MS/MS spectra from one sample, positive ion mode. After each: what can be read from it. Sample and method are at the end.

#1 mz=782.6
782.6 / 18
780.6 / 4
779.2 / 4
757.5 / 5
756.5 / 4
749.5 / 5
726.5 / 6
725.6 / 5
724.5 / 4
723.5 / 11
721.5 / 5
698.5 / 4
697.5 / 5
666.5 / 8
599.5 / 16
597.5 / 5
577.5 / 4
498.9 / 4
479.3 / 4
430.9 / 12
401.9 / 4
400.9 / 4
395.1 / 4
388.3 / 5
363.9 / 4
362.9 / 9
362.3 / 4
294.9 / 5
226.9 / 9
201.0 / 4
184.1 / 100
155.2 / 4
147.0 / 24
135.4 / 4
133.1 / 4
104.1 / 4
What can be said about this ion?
The ion is C42H82NNaO8P+. Class: Glycerophospholipids. A better scan would help confirm this. RT = 38.6 min

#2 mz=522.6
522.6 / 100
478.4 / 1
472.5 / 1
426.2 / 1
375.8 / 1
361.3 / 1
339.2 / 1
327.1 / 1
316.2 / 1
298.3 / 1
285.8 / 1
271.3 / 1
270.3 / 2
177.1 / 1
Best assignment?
Tentative composition C36H76N+. This spectrum alone may not be enough to confirm it. RT = 38.6 min

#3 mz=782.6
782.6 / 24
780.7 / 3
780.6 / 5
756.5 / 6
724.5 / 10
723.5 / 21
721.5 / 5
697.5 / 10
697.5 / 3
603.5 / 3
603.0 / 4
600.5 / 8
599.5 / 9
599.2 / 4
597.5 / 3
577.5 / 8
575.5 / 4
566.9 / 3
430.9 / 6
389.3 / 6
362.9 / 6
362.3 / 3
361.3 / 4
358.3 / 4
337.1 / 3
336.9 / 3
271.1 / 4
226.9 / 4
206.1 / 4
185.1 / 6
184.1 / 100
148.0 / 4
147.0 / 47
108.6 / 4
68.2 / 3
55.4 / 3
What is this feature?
The ion is C42H82NNaO8P+. Class: Glycerophospholipids. A better scan would help confirm this. RT = 38.8 min

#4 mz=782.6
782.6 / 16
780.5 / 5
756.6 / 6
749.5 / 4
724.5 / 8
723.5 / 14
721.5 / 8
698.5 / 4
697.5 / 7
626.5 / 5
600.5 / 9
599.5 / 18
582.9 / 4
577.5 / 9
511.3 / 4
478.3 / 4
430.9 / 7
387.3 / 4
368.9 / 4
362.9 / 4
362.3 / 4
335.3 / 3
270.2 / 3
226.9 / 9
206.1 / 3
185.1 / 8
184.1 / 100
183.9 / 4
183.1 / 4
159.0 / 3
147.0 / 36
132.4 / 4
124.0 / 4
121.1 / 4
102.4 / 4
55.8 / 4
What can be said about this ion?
The ion is C42H82NNaO8P+. Class: Glycerophospholipids. A better scan would help confirm this. RT = 38.9 min

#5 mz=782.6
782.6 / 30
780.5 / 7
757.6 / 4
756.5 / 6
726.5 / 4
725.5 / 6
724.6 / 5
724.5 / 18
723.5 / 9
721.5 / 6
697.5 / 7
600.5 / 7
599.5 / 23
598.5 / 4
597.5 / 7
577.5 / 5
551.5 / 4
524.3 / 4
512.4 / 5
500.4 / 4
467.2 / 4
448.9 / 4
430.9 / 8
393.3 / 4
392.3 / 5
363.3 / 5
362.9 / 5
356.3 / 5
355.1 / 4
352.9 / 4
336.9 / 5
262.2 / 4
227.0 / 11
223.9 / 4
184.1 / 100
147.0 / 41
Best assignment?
Tentative composition C42H82NNaO8P+. Class: Glycerophospholipids. A better scan would help confirm this. RT = 38.9 min

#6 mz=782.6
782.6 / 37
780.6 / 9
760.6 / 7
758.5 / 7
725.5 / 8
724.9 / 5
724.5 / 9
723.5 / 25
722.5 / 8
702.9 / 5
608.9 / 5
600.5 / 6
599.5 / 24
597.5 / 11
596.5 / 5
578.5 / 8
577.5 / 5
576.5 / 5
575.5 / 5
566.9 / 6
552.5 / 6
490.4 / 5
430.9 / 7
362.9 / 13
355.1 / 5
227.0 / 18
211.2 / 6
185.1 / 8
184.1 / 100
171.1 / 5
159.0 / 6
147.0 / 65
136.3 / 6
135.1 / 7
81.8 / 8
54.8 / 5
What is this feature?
The ion is C42H82NNaO8P+. Class: Glycerophospholipids. A better scan would help confirm this. RT = 39.0 min

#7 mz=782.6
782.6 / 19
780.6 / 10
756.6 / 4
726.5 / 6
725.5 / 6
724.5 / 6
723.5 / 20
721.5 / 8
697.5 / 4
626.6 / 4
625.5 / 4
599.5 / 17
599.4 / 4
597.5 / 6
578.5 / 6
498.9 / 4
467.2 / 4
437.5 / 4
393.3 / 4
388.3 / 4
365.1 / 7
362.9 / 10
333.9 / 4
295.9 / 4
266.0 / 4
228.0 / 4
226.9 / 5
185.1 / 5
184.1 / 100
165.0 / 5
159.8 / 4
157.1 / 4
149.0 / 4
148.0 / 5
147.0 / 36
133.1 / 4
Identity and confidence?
The ion is C42H82NNaO8P+. Class: Glycerophospholipids. A better scan would help confirm this. RT = 39.1 min

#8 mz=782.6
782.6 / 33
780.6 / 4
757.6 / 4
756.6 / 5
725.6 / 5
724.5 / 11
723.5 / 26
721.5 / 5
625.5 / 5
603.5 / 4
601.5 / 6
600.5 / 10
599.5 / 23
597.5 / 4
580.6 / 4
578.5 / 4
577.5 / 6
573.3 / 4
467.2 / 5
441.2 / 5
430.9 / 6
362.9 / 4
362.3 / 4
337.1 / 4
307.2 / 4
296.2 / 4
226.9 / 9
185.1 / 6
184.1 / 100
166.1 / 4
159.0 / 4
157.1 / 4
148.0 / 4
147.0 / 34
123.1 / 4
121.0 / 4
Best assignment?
The ion is C42H82NNaO8P+. Class: Glycerophospholipids. A better scan would help confirm this. RT = 39.1 min

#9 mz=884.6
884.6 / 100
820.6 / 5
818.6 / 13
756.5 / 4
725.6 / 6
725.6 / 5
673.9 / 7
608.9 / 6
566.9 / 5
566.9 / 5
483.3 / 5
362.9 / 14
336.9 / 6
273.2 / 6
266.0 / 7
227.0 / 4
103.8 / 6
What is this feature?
Tentative composition C46H87NNaO13+. This ion alone may not settle the call. RT = 39.1 min

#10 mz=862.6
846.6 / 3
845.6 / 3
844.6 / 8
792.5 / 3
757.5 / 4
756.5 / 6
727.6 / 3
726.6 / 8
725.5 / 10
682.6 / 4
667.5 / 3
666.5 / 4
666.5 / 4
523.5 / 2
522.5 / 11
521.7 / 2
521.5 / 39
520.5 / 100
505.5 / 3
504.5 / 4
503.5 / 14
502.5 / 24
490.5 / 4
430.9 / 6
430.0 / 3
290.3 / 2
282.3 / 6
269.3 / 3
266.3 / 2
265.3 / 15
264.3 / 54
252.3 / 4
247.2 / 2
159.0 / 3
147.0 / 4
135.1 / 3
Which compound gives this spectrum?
A weak lead: Hex2Cer 34:1;O2, C46H87NO13, [M+H]+. A better scan would help confirm this. RT = 39.2 min

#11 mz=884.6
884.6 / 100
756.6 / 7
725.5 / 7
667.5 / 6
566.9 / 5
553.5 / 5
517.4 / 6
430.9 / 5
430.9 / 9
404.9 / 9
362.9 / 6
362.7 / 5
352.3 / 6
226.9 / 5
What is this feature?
Tentative composition C46H87NNaO13+. Class: Sphingolipids. This ion alone may not settle the call. RT = 39.2 min

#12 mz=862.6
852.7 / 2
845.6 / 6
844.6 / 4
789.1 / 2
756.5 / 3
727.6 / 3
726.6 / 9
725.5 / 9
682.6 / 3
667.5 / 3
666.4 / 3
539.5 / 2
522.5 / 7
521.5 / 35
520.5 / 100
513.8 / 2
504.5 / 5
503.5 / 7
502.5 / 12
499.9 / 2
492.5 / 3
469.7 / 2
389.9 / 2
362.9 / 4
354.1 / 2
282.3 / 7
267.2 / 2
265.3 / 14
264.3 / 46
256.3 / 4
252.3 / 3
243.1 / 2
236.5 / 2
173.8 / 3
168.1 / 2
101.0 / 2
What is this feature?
A weak lead: Hex2Cer 34:1;O2, C46H87NO13, [M+H]+. A better scan would help confirm this. RT = 39.2 min

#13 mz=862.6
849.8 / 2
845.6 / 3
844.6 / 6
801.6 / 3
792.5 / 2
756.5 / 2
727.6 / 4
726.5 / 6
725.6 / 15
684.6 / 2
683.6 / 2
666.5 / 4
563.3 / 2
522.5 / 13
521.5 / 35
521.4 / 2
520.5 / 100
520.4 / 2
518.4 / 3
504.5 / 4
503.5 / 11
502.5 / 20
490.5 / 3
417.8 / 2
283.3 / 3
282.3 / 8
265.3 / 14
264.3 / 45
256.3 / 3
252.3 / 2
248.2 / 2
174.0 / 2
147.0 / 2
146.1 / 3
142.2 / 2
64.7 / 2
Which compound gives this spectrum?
A weak lead: Hex2Cer 34:1;O2, C46H87NO13, [M+H]+. A better scan would help confirm this. RT = 39.2 min

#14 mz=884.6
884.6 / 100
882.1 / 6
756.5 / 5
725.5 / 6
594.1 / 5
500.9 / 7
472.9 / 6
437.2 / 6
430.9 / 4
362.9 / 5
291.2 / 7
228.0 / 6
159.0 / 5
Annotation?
Tentative composition C46H87NNaO13+. This ion alone may not settle the call. RT = 39.2 min

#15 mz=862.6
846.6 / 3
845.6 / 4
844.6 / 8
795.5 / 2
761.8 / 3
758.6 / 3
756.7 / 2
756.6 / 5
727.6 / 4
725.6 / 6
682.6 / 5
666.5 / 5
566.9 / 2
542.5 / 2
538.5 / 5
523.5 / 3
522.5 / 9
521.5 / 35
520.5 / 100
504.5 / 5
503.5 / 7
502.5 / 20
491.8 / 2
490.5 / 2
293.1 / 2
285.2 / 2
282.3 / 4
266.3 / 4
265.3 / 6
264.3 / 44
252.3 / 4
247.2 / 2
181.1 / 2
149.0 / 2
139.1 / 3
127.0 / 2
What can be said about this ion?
A weak lead: Hex2Cer 34:1;O2, C46H87NO13, [M+H]+. A better scan would help confirm this. RT = 39.2 min

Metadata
Source: Homo sapiens
MS platform: maXis
Sample metadata: clinical group: non-CF healthy; material: sputum; method: maXis instrument, HPLC
Dataset: CF sputum HPLC CF v non-CF maxis
Keywords: Cystic Fibrosis
